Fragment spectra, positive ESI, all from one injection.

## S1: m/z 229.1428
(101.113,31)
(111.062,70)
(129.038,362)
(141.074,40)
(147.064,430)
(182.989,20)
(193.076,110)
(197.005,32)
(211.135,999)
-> Tentative composition C12H21O4+. A better scan would help confirm this. Retention time: 51 s.
Peak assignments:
m/z 211.135 C12H19O3+ (H2O lost)
m/z 147.064 C6H11O4+ (C6H10 lost)

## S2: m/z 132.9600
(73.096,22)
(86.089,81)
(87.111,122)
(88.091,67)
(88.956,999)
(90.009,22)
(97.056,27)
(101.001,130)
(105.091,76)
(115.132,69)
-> Likely inorganic or metal-containing ion. A better scan would help confirm this. Retention time: 52 s.

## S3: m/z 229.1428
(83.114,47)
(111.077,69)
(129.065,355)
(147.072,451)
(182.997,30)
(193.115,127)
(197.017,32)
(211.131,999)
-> Ion C12H21O4+, likely [M+H]+ of C12H20O4; structure open. Retention time: 52 s.
Peak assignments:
m/z 211.131 C12H19O3+ (H2O lost)

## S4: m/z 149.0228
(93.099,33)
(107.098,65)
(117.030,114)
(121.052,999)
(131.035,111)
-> Tentative composition C8H5O3+. A better scan would help confirm this. Much of the strong signal is not assigned to this ion. Retention time: 53 s.

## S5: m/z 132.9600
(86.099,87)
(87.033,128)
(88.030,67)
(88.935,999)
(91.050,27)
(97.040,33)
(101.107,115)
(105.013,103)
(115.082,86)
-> Likely inorganic or metal-containing ion. A better scan would help confirm this. Retention time: 53 s.

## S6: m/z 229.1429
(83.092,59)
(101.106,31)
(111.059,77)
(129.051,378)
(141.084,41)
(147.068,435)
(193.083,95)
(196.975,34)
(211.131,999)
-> Tentative composition C12H21O4+. A better scan would help confirm this. Retention time: 53 s.
Peak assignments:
m/z 211.131 C12H19O3+ (H2O lost)

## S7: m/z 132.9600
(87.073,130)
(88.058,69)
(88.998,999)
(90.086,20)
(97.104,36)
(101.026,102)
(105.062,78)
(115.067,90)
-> Likely inorganic or metal-containing ion. A better scan would help confirm this. Retention time: 54 s.

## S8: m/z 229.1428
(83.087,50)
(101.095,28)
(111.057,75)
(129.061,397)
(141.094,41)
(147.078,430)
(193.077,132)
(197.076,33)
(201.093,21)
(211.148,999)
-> Tentative composition C12H21O4+. A better scan would help confirm this. Much of the strong signal is not assigned to this ion. Retention time: 55 s.

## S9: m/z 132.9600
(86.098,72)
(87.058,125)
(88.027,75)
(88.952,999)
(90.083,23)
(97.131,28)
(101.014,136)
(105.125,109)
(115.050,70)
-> Likely inorganic or metal-containing ion. A better scan would help confirm this. Retention time: 55 s.

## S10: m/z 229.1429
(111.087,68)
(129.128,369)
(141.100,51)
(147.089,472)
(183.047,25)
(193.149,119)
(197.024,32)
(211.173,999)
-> Tentative composition C12H21O4+. A better scan would help confirm this. Much of the strong signal is not assigned to this ion. Retention time: 56 s.

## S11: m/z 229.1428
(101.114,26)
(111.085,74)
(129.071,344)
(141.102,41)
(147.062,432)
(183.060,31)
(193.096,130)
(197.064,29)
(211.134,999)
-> Tentative composition C12H21O4+. A better scan would help confirm this. Retention time: 57 s.
Peak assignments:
m/z 211.134 C12H19O3+ (H2O lost)
m/z 129.071 C10H9+

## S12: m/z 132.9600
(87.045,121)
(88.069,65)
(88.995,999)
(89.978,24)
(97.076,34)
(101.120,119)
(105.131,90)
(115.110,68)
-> Likely inorganic or metal-containing ion. A better scan would help confirm this. Retention time: 57 s.

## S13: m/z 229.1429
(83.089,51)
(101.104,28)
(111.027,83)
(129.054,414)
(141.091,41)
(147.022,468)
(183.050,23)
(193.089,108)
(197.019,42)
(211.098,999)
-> Tentative composition C12H21O4+. A better scan would help confirm this. Much of the strong signal is not assigned to this ion. Retention time: 58 s.

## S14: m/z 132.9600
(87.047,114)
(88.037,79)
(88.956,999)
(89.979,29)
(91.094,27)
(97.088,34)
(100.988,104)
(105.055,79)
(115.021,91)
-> Likely inorganic or metal-containing ion. A better scan would help confirm this. Retention time: 58 s.

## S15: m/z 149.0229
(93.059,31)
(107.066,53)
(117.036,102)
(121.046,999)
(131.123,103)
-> Tentative composition C8H5O3+. A better scan would help confirm this. Much of the strong signal is not assigned to this ion. Retention time: 58 s.

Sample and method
Organism or sample type: Homo sapiens
Mass spectrometer: LTQ Orbitrap Velos (Thermo Scientific)
Study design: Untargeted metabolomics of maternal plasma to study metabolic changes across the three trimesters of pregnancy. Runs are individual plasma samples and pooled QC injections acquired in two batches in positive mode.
Sample: material: maternal plasma
Title: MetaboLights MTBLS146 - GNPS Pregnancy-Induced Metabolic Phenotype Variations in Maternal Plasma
